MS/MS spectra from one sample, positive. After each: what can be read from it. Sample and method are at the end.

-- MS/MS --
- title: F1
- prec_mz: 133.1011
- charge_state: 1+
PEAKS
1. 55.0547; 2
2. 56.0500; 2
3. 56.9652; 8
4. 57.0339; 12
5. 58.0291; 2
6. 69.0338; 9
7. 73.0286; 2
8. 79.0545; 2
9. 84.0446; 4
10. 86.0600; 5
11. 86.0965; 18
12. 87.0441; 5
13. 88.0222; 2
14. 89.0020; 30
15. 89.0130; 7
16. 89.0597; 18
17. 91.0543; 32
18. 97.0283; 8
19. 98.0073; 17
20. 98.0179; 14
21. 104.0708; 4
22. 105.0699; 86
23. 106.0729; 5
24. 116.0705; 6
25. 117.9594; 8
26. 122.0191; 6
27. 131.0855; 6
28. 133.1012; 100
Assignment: Mass differences fit C2H4 to 105.0699, C3H6 to 91.0543. Small ions: 131.0855 C10H11+, 105.0699 C8H9+, 91.0543 C7H7+. Possible markers: 91.0543 (benzyl or tropylium). Eluted at 170 s.

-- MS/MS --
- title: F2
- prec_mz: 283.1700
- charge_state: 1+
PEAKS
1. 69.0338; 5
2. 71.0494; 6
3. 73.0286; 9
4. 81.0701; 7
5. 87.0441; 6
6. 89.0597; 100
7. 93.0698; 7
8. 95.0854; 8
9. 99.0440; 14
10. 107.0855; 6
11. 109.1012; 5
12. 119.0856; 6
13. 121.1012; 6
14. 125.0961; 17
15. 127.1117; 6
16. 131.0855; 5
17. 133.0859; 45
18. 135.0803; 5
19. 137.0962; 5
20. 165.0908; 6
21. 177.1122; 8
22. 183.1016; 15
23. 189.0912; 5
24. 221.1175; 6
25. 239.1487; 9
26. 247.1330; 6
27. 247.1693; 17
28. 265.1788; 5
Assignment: Ion formula C19H23O2+; adduct and structure open. This scan alone may not settle the call. Eluted at 170 s.
Annotated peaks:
69.0338 = C4H5O+
71.0494 = C4H7O+
73.0286 = C3H5O2+
81.0701 = C6H9+
87.0441 = C4H7O2+
93.0698 = C7H9+
95.0854 = C7H11+
99.0440 = C5H7O2+
107.0855 = C8H11+
109.1012 = C8H13+
119.0856 = C9H11+
121.1012 = C9H13+
125.0961 = C8H13O+
127.1117 = C8H15O+
131.0855 = C10H11+
135.0803 = C9H11O+
137.0962 = C9H13O+
165.0908 = C10H13O2+
189.0912 = C12H13O2+ (loss of C7H10)

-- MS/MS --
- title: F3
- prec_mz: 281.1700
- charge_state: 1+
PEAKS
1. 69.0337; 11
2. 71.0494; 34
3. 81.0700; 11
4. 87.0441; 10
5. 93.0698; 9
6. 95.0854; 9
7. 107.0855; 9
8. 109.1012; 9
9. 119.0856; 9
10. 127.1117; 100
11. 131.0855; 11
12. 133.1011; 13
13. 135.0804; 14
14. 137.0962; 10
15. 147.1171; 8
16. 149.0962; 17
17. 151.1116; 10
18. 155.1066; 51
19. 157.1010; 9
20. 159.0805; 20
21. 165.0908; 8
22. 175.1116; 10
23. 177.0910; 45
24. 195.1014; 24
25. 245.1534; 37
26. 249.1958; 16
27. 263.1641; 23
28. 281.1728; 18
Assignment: Small ions: 149.0962 C10H13O+, 147.1171 C11H15+, 137.0962 C9H13O+, 133.1011 C10H13+, 131.0855 C10H11+, 127.1117 C8H15O+, 119.0856 C9H11+, 109.1012 C8H13+, 107.0855 C8H11+, 95.0854 C7H11+, 93.0698 C7H9+, 87.0441 C4H7O2+, 81.0700 C6H9+, 71.0494 C4H7O+, 69.0337 C4H5O+. Candidate ion formulas, none certain: C11H25N2O6+, score 0.08. Eluted at 170 s.

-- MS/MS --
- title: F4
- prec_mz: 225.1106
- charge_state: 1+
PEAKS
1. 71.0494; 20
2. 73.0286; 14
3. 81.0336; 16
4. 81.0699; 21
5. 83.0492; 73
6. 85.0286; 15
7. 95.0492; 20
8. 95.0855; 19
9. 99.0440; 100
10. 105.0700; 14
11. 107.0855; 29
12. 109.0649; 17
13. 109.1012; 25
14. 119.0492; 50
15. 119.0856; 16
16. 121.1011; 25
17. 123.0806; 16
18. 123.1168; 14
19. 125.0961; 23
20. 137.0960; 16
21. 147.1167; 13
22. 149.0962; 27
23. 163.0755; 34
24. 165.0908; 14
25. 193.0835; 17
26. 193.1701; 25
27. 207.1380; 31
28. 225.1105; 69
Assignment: Mass differences fit CH4O to 193.0835, C2H4O2 to 165.0908. Small ions: 149.0962 C10H13O+, 147.1167 C11H15+, 125.0961 C8H13O+, 123.1168 C9H15+, 123.0806 C8H11O+, 121.1011 C9H13+, 119.0856 C9H11+, 109.1012 C8H13+, 109.0649 C7H9O+, 107.0855 C8H11+, 105.0700 C8H9+, 99.0440 C5H7O2+, 95.0855 C7H11+, 95.0492 C6H7O+, 85.0286 C4H5O2+, 83.0492 C5H7O+, 81.0699 C6H9+, 81.0336 C5H5O+, 73.0286 C3H5O2+, 71.0494 C4H7O+. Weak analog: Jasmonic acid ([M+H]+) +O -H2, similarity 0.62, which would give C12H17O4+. Eluted at 171 s.

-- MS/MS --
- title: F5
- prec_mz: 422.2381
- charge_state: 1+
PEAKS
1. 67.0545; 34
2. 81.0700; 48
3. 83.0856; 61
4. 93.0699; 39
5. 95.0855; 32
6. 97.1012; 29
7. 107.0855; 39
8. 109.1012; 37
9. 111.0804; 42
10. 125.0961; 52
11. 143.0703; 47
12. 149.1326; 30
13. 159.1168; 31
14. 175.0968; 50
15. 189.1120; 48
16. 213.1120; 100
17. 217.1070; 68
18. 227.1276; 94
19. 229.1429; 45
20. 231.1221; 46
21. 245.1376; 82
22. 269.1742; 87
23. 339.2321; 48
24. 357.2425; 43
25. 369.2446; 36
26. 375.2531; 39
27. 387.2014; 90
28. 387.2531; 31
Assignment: Ion formula probably C19H36NO9+. Eluted at 172 s.
Annotated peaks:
67.0545 = C5H7+
81.0700 = C6H9+
83.0856 = C6H11+
93.0699 = C7H9+
95.0855 = C7H11+
97.1012 = C7H13+
107.0855 = C8H11+
109.1012 = C8H13+
111.0804 = C7H11O+
125.0961 = C8H13O+
143.0703 = C7H11O3+
149.1326 = C11H17+
159.1168 = C12H15+
175.0968 = C8H15O4+
189.1120 = C9H17O4+
213.1120 = C11H17O4+
217.1070 = C10H17O5+
227.1276 = C12H19O4+
229.1429 = C12H21O4+
231.1221 = C11H19O5+
245.1376 = C12H21O5+
269.1742 = C15H25O4+
387.2014 = C19H31O8+ (loss of H2O + NH3)

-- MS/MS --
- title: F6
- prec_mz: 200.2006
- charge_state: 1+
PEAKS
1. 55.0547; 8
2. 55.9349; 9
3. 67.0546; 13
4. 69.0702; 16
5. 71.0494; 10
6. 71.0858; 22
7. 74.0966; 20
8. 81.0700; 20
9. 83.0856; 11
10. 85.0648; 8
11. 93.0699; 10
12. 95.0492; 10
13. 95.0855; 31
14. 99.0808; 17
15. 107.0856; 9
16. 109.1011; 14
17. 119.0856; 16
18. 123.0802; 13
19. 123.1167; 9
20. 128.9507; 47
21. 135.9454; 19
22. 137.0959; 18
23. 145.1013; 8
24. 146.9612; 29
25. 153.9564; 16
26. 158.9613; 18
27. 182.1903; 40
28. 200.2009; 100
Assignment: Ion formula C12H26NO+; adduct and structure open. Eluted at 172 s.
Annotated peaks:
55.0547 = C4H7+
67.0546 = C5H7+
69.0702 = C5H9+
71.0494 = C4H7O+
71.0858 = C5H11+
74.0966 = C4H12N+
81.0700 = C6H9+
83.0856 = C6H11+
85.0648 = C5H9O+
93.0699 = C7H9+
95.0855 = C7H11+
99.0808 = C6H11O+
107.0856 = C8H11+ (loss of C4H15NO)
109.1011 = C8H13+ (loss of C4H13NO)
123.1167 = C9H15+ (loss of C3H11NO)
182.1903 = C12H24N+ (loss of H2O)
200.2009 = C12H26NO+ (precursor)

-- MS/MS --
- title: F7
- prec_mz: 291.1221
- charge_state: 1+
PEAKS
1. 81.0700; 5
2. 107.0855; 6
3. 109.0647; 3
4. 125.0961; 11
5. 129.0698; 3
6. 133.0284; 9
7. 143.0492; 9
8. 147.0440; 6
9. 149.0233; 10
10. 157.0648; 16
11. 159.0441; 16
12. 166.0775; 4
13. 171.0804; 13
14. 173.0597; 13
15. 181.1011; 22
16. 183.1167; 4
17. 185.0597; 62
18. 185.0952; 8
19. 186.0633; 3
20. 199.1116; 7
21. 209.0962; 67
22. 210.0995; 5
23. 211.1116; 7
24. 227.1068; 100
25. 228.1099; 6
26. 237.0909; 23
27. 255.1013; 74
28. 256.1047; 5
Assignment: C16H19O5+; most likely C16H18O5 as [M+H]+. No structure assigned. Eluted at 172 s.
Annotated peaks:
81.0700 = C6H9+
107.0855 = C8H11+
125.0961 = C8H13O+
133.0284 = C8H5O2+
143.0492 = C10H7O+
147.0440 = C9H7O2+
149.0233 = C8H5O3+
157.0648 = C11H9O+
159.0441 = C10H7O2+
171.0804 = C12H11O+
173.0597 = C11H9O2+
181.1011 = C14H13+
185.0597 = C12H9O2+
185.0952 = C13H13O+
199.1116 = C14H15O+ (loss of C2H4O4)
209.0962 = C15H13O+ (loss of CH6O4)
211.1116 = C15H15O+ (loss of CH4O4)
227.1068 = C15H15O2+ (loss of CH2O2 + H2O)
237.0909 = C16H13O2+ (loss of 3 H2O)
255.1013 = C16H15O3+ (loss of 2 H2O)

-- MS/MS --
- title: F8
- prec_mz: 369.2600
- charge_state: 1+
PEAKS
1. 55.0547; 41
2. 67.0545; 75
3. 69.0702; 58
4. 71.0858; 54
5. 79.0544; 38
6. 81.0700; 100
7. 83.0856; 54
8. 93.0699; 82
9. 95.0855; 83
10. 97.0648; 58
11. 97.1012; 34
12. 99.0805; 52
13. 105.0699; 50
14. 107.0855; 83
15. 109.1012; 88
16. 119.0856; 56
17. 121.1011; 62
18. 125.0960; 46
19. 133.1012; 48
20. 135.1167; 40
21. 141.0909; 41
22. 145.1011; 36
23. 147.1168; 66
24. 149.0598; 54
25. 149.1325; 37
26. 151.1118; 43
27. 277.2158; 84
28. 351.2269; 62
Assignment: Small ions: 151.1118 C10H15O+, 149.1325 C11H17+, 147.1168 C11H15+, 145.1011 C11H13+, 135.1167 C10H15+, 133.1012 C10H13+, 121.1011 C9H13+, 119.0856 C9H11+, 109.1012 C8H13+, 107.0855 C8H11+, 105.0699 C8H9+, 99.0805 C6H11O+, 97.1012 C7H13+, 97.0648 C6H9O+, 95.0855 C7H11+, 93.0699 C7H9+, 83.0856 C6H11+, 81.0700 C6H9+, 79.0544 C6H7+, 71.0858 C5H11+, 69.0702 C5H9+, 67.0545 C5H7+, 55.0547 C4H7+. Eluted at 173 s.

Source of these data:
Source given for the study: environmental samples
Mass spectrometer: Q Exactive
Preparation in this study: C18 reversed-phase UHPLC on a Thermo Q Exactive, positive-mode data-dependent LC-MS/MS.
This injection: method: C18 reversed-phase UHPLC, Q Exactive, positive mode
Project: EMP 500 Metabolomics
